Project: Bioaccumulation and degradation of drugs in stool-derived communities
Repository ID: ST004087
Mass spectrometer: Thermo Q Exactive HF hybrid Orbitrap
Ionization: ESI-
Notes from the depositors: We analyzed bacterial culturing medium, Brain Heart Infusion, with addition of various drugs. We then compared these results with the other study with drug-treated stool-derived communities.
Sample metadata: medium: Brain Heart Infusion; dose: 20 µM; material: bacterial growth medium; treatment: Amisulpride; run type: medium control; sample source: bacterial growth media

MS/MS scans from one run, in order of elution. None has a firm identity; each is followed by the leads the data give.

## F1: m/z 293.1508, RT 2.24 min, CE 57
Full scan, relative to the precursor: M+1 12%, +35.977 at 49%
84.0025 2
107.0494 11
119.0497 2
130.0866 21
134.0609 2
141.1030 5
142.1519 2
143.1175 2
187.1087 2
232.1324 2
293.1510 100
Fragment formulas: 187.1087 C8H15N2O3-, 141.1030 C7H13N2O-, 134.0609 C8H8NO-, 130.0866 C6H12NO2-, 119.0497 C8H7O-, 107.0494 C7H7O-. Tentatively H-Tyr-Leu-OH, CC(C)CC(NC(=O)C(N)Cc1ccc(O)cc1)C(=O)O or a related isomer (C15H22N2O4, [M-H]-). Class: Carboxylic acids and derivatives.
Candidates for C15H22N2O4 [M-H]-, with the chance of each: 54% H-Tyr-Leu-OH, CC(C)CC(NC(=O)C(N)Cc1ccc(O)cc1)C(=O)O; 34% H-Tyr-Ile-OH, CCC(C)C(NC(=O)C(N)Cc1ccc(O)cc1)C(=O)O; 12% not listed

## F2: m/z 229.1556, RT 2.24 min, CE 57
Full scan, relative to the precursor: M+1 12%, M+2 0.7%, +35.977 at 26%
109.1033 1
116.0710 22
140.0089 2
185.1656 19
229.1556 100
Mass differences fit CO2 to 185.1656. Peaks explained: 185.1656 C10H21N2O-, 116.0710 C5H10NO2-. C11H21N2O3-; most likely C11H22N2O3 as [M-H]-. No structure assigned. Class: Carboxylic acids and derivatives.
Candidates for C11H22N2O3 [M-H]-, with the chance of each: 30% Leucylvaline, CC(C)CC(N)C(=O)NC(C(=O)O)C(C)C; 5% H-Ile-Val-OH, CCC(C)C(N)C(=O)NC(C(=O)O)C(C)C; 4% 2-(2-aminohexanoylamino)-3-methylbutanoic acid, CCCCC(N)C(=O)NC(C(=O)O)C(C)C; 61% not listed

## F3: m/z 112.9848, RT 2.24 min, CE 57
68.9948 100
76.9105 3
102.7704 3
Mass differences fit CO2 to 68.9948. Likely Trifluoroacetic acid, O=C(O)C(F)(F)F (C2HF3O2, [M-H]-). Class: Carboxylic acids and derivatives. This scan alone may not settle the call.
Candidates for C2HF3O2 [M-H]-, with the chance of each: 78% Trifluoroacetic acid, O=C(O)C(F)(F)F; 22% not listed

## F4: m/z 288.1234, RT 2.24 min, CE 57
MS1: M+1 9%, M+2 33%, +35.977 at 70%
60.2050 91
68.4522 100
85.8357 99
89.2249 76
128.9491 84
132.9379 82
Composition C11H19ClN5O2-; not identified further. This ion alone may not settle the call. Much of the strong signal is not assigned to this ion.

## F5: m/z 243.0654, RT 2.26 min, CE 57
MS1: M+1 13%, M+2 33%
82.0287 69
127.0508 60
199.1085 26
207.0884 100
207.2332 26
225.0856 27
Mass differences fit HCl to 207.0884. Main product ions: 207.0884 C9H11N4O2-, 82.0287 C4H4NO-. Best ion formula, uncertain: C9H12ClN4O2-. Class: Carboxylic acids and derivatives.
Candidates for C9H12N4O2 [M+Cl]-, with the chance of each: 29% N-(1H-imidazol-5-ylmethyl)-5-oxopyrrolidine-2-carboxamide, O=C1CCC(C(=O)NCc2cnc[nH]2)N1; 19% N-(1H-imidazol-2-ylmethyl)-5-oxopyrrolidine-2-carboxamide, O=C1CCC(C(=O)NCc2ncc[nH]2)N1; 13% 5-oxo-N-(1H-pyrazol-5-ylmethyl)pyrrolidine-2-carboxamide, O=C1CCC(C(=O)NCc2ccn[nH]2)N1; 39% not listed

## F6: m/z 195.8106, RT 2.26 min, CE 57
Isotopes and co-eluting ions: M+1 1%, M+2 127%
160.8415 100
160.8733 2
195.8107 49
Likely inorganic or metal-containing ion. This scan alone may not settle the call.

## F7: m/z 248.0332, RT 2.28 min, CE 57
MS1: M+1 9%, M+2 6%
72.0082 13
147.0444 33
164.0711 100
Formula candidates: C9H11ClNO5- 0.19.

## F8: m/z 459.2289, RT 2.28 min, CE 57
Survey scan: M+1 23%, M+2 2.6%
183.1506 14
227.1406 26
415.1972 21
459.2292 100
C20H35N4O6S-; most likely C20H36N4O6S as [M-H]-. No structure assigned. This scan alone may not settle the call.

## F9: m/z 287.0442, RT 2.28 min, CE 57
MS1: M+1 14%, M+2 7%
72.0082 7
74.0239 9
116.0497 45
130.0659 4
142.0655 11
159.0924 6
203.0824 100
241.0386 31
Mass differences fit CH2O2 to 241.0386. Formula candidates: C11H12ClN2O5- 0.26.

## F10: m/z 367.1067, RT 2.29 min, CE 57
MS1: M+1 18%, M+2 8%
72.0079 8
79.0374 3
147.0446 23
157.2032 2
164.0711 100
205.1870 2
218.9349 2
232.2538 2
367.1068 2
Best ion formula, uncertain: C17H19O9-. This scan alone may not settle the call. Much of the strong signal is not assigned to this ion.

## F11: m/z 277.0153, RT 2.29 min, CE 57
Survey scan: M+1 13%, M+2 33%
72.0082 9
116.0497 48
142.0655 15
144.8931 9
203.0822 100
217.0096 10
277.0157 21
Unknown.

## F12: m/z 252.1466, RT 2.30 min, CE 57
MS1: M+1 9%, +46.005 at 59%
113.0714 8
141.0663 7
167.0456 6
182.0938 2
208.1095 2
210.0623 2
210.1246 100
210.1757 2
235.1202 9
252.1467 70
Fragments: 235.1202 C11H15N4O2-, 210.1246 C10H16N3O2-, 141.0663 C6H9N2O2-, 113.0714 C5H9N2O-. Tentatively Verpacamide A, NC(N)=NCCCC1NC(=O)C2CCCN2C1=O or a related isomer (C11H19N5O2, [M-H]-). Class: Carboxylic acids and derivatives.
Candidates for C11H19N5O2 [M-H]-, with the chance of each: 62% Verpacamide A, NC(N)=NCCCC1NC(=O)C2CCCN2C1=O; 38% not listed

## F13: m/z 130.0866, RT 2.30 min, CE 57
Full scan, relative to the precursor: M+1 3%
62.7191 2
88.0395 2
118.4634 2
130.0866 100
Mass differences fit C3H6 to 88.0395. Composition C6H12NO2-; not identified further. This scan alone may not settle the call.

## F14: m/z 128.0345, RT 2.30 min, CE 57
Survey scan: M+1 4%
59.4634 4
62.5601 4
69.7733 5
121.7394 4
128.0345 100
Best ion formula, uncertain: C5H6NO3-. This scan alone may not settle the call.

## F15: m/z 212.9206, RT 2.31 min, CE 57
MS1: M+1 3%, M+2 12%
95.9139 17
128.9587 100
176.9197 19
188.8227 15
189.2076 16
Likely inorganic or metal-containing ion.

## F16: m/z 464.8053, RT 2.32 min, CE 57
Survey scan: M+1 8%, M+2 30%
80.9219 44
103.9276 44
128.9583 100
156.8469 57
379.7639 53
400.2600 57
Likely inorganic or metal-containing ion.

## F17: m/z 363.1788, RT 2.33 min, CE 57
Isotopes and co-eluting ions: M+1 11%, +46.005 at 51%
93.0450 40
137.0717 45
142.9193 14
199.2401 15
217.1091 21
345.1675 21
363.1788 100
Mass differences fit H2O to 345.1675. Fragment formulas: 345.1675 C16H21N6O3-, 137.0717 C7H9N2O-, 93.0450 C5H5N2-. Best ion formula, uncertain: C16H23N6O4-.
Candidates for C16H24N6O4 [M-H]-, with the chance of each: 24% CC(C)C(NC(=O)C(Cc1cnc[nH]1)NC(=O)C1CCC(=O)N1)C(N)=O; 76% not listed

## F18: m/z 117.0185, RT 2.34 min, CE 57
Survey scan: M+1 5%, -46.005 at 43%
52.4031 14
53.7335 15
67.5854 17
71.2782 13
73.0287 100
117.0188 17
Mass differences fit CO2 to 73.0287. Composition C4H5O4-; not identified further. This scan alone may not settle the call.

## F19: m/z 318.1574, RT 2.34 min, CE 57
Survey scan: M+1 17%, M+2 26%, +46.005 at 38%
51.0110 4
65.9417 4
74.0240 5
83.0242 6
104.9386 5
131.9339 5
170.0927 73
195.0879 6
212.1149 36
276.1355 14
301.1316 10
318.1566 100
Main product ions: 276.1355 C14H18N3O3-, 212.1149 C8H14N5O2-, 170.0927 C7H12N3O2-, 83.0242 C3H3N2O-. Likely N=C(N)NCCCC1NC(=O)C(Cc2ccc(O)cc2)NC1=O or a close isomer (C15H21N5O3, [M-H]-). Class: Carboxylic acids and derivatives.
Candidates for C15H21N5O3 [M-H]-, with the chance of each: 78% N=C(N)NCCCC1NC(=O)C(Cc2ccc(O)cc2)NC1=O; 22% not listed

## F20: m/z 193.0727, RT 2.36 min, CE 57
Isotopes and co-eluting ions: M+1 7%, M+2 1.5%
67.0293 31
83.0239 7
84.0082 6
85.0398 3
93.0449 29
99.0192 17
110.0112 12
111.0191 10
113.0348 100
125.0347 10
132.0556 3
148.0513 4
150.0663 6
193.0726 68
Peaks explained: 113.0348 C4H5N2O2-, 93.0449 C5H5N2-, 67.0293 C3H3N2-. Tentatively Cyclo(-Gly-His), O=C1CNC(=O)C(Cc2cnc[nH]2)N1 or a related isomer (C8H10N4O2, [M-H]-). Class: Carboxylic acids and derivatives.
Candidates for C8H10N4O2 [M-H]-, with the chance of each: 65% Cyclo(-Gly-His), O=C1CNC(=O)C(Cc2cnc[nH]2)N1; 35% not listed

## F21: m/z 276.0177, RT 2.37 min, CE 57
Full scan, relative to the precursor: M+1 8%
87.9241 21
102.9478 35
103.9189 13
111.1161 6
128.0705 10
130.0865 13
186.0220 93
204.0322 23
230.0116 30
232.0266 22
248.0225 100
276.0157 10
Mass differences fit CO to 248.0225, CO2 to 232.0266, CH2O2 to 230.0116. Fragments: 248.0225 C8H10NO6S-, 230.0116 C8H8NO5S-, 204.0322 C7H10NO4S-, 186.0220 C7H8NO3S-. Best ion formula, uncertain: C9H10NO7S-.

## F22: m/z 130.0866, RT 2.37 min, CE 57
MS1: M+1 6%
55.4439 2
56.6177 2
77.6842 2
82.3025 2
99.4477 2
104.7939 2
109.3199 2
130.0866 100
Best ion formula, uncertain: C6H12NO2-. This scan alone may not settle the call.

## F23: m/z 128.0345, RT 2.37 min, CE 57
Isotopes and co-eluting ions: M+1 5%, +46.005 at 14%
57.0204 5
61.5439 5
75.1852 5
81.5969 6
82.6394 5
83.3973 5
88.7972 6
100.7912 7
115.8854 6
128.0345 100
Composition C5H6NO3-; not identified further. This scan alone may not settle the call.

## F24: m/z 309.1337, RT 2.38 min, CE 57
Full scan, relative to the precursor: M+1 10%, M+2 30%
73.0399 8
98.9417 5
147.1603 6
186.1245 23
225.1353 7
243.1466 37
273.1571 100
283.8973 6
Mass differences fit HCl to 273.1571. Fragment formulas: 273.1571 C11H21N4O4-, 243.1466 C10H19N4O3-. C11H22ClN4O4-; most likely C11H22N4O4 as [M+Cl]-. No structure assigned.
Candidates for C11H22N4O4 [M+Cl]-, with the chance of each: 15% CC(C)CC(NC(=O)C(N)CO)C(=O)NCC(N)=O; 6% CCC(C)C(NC(=O)C(N)CO)C(=O)NCC(N)=O (in silico); 79% not listed

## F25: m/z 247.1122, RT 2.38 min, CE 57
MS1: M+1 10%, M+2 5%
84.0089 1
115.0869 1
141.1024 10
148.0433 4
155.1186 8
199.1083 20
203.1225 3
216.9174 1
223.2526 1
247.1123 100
Mass differences fit CO2 to 203.1225, CH4S to 199.1083. Main product ions: 199.1083 C9H15N2O3-, 155.1186 C8H15N2O-, 141.1024 C7H13N2O-. Likely CSCCC(NC(=O)C(N)C(C)C)C(=O)O or a close isomer (C10H20N2O3S, [M-H]-). Class: Carboxylic acids and derivatives.
Candidates for C10H20N2O3S [M-H]-, with the chance of each: 84% CSCCC(NC(=O)C(N)C(C)C)C(=O)O; 16% not listed

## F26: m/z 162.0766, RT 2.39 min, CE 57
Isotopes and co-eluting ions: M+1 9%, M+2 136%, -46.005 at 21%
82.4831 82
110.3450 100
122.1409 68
Best ion formula, uncertain: C6H12NO4-. This ion alone may not settle the call. Much of the strong signal is not assigned to this ion.

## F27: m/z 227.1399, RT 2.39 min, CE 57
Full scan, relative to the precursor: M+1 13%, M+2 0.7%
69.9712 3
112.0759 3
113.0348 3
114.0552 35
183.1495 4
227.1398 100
Mass differences fit CO2 to 183.1495. Main product ions: 183.1495 C10H19N2O-, 114.0552 C5H8NO2-, 113.0348 C4H5N2O2-, 112.0759 C6H10NO-. Likely Leucylproline, CC(C)CC(N)C(=O)N1CCCC1C(=O)O or a close isomer (C11H20N2O3, [M-H]-). Class: Carboxylic acids and derivatives.
Candidates for C11H20N2O3 [M-H]-, with the chance of each: 73% Leucylproline, CC(C)CC(N)C(=O)N1CCCC1C(=O)O; 8% H-Ile-Pro-OH, CCC(C)C(N)C(=O)N1CCCC1C(=O)O; 19% not listed

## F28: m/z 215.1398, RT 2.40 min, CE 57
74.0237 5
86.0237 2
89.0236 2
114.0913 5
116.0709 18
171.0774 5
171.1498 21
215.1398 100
Mass differences fit CO2 to 171.1498. Tentatively Valylvaline, CC(C)C(N)C(=O)NC(C(=O)O)C(C)C or a related isomer (C10H20N2O3, [M-H]-). Class: Carboxylic acids and derivatives. The spectrum may be mixed.
Candidates for C10H20N2O3 [M-H]-, with the chance of each: 54% Valylvaline, CC(C)C(N)C(=O)NC(C(=O)O)C(C)C; 8% 2-(5-aminopentanoylamino)-3-methylbutanoic acid, CC(C)C(NC(=O)CCCCN)C(=O)O; 3% 3-methyl-2-[[2-(propan-2-ylamino)acetyl]amino]butanoic acid, CC(C)NCC(=O)NC(C(=O)O)C(C)C; 35% not listed

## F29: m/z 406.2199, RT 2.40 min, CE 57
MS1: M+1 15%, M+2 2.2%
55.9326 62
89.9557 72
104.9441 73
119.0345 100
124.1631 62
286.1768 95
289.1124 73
Best ion formula, uncertain: C15H37NO9P-. This scan alone may not settle the call. Much of the strong signal is not assigned to this ion.
